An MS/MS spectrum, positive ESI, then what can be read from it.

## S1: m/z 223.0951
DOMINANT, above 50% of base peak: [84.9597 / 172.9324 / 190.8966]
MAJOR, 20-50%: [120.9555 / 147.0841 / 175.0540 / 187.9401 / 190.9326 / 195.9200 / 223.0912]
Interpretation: No formula scored well. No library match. RT = 442 s

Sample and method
Acquired on: 6545 Q-TOF LC/MS
Run type: pooled QC
Title: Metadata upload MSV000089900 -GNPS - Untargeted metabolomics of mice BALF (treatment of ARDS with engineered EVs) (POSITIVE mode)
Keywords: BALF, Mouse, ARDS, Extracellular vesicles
